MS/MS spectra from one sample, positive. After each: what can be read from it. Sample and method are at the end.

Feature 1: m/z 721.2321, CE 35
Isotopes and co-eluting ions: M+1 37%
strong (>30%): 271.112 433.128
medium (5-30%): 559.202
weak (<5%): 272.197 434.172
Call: Ranked ion formulas (unconfirmed): C34H41O17+ (91% of fragment height). If right, neutral C34H40O17, [M+H]+. Assuming C34H41O17+: fragments: 559.202 C25H35O14+, 433.128 C25H21O7+, 271.112 C20H15O+. It comes off at 51.9 min.

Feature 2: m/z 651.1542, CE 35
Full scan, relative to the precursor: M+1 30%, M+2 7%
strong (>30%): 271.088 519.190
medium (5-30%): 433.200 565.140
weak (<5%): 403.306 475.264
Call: Composition C29H31O17+; not identified further. A better scan would help confirm this. Much of the strong signal is not assigned to this ion. It comes off at 52.0 min.

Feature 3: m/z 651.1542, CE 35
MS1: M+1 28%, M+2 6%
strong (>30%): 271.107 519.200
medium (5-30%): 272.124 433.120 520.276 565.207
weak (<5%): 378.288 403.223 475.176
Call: Composition C29H31O17+; not identified further. A better scan would help confirm this. Much of the strong signal is not assigned to this ion. It comes off at 52.0 min.

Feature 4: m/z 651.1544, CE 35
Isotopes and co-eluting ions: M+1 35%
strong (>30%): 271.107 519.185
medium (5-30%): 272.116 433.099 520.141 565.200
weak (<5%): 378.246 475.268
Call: Composition C29H31O17+; not identified further. A better scan would help confirm this. Much of the strong signal is not assigned to this ion. It comes off at 52.1 min.

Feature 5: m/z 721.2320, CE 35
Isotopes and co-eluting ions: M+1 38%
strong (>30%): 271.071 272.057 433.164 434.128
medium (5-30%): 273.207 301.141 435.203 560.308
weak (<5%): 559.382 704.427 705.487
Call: Unknown. It comes off at 52.1 min.

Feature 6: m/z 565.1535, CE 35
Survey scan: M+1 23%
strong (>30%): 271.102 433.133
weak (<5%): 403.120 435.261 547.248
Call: Ranked ion formulas (unconfirmed): C24H30NaO14+ (74% of fragment height). It comes off at 52.2 min.

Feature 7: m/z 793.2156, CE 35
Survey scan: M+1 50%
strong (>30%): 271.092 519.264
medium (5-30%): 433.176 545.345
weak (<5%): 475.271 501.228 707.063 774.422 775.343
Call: Tentative composition C34H42NaO20+. A better scan would help confirm this. It comes off at 52.2 min.

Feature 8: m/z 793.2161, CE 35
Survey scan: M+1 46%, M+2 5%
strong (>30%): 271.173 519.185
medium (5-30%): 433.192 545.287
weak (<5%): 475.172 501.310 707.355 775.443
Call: Tentative composition C34H42NaO20+. A better scan would help confirm this. Confidence 0.81. It comes off at 52.3 min.

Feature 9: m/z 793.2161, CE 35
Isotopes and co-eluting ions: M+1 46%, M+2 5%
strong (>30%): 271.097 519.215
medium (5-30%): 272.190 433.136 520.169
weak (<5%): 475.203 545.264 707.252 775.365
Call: Tentative composition C34H42NaO20+. A better scan would help confirm this. Confidence 0.81. It comes off at 52.3 min.
Peaks: 271.097: C16H15O4+ | 433.136: C18H25O12+ | 520.169: C27H29NaO9+•

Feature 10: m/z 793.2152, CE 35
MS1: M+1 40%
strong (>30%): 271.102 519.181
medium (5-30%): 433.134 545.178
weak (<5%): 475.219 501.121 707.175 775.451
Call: Tentative composition C34H42NaO20+. A better scan would help confirm this. It comes off at 52.3 min.

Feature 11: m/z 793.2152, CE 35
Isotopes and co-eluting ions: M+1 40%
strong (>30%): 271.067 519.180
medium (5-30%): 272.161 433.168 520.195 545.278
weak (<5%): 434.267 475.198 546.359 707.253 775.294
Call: Tentative composition C34H42NaO20+. A better scan would help confirm this. Confidence 0.81. It comes off at 52.3 min.
Peaks: 271.067: C8H15O10+ | 433.168: C17H30NaO11+ | 520.195: C26H32O11+•

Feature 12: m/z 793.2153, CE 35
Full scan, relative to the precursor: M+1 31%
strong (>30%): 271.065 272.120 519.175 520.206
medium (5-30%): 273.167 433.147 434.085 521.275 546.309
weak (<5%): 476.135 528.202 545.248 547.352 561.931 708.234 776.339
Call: Tentative composition C34H42NaO20+. Confidence 0.55. It comes off at 52.4 min.
Peaks: 271.065: C8H15O10+ | 272.120: C20H16O+• | 273.167: C12H26NaO5+ | 433.147: C20H26NaO9+ | 520.206: C28H33NaO8+•

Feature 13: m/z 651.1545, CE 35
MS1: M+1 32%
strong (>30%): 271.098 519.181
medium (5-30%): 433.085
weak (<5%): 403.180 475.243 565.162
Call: Composition C29H31O17+; not identified further. A better scan would help confirm this. Confidence 0.98. It comes off at 52.5 min.
Peaks: 271.098: C16H15O4+

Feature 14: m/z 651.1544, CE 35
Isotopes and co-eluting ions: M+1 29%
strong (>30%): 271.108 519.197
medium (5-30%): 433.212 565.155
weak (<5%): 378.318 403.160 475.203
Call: Composition C29H31O17+; not identified further. A better scan would help confirm this. Much of the strong signal is not assigned to this ion. It comes off at 52.5 min.

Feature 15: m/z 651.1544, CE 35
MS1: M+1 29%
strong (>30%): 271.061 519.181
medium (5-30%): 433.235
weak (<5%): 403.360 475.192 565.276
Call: Composition C29H31O17+; not identified further. A better scan would help confirm this. Confidence 0.98. It comes off at 52.6 min.
Peaks: 271.061: C15H11O5+

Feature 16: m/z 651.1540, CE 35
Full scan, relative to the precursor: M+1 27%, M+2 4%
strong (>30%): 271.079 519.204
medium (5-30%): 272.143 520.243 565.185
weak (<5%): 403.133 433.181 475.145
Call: Composition C29H31O17+; not identified further. A better scan would help confirm this. It comes off at 52.6 min.

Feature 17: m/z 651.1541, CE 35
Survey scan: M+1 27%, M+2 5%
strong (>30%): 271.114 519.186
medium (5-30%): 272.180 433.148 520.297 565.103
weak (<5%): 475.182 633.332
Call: Composition C29H31O17+; not identified further. A better scan would help confirm this. It comes off at 52.7 min.

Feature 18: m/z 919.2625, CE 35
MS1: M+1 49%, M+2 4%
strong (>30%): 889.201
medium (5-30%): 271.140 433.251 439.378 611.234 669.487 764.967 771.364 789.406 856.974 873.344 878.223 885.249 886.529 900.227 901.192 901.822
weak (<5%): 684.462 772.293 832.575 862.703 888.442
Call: Tentative composition C44H48NaO20+. Much of the strong signal is not assigned to this ion. It comes off at 53.4 min.

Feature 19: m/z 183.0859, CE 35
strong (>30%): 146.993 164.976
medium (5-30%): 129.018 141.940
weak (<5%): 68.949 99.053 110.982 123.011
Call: Tentative composition C6H15O6+. Much of the strong signal is not assigned to this ion. It comes off at 53.5 min.

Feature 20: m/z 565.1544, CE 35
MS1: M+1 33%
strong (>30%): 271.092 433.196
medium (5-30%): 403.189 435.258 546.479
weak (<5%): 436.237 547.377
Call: Tentative composition C26H29O14+. A better scan would help confirm this. Much of the strong signal is not assigned to this ion. It comes off at 53.6 min.

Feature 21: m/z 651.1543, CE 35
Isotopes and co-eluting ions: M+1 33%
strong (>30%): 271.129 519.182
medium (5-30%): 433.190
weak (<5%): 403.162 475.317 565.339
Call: Ranked ion formulas (unconfirmed): C23H32N4O16P+ (80% of fragment height). It comes off at 53.9 min.

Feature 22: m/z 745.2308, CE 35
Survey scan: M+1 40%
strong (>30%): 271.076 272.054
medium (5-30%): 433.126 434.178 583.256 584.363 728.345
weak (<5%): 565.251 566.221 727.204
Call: Ranked ion formulas (unconfirmed): C32H45N2O14S2+ (78% of fragment height). It comes off at 54.1 min.

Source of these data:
Listed for the study as a whole: Petroselinum crispum, blank sample
Mass spectrometer: LTQ-FT (Thermo Fisher Scientific)
Sample: organism: Petroselinum crispum; cultivar: Paramount; tissue: root; treatment: cultivation shelf grown
Title: LC-MS analysis of parsley
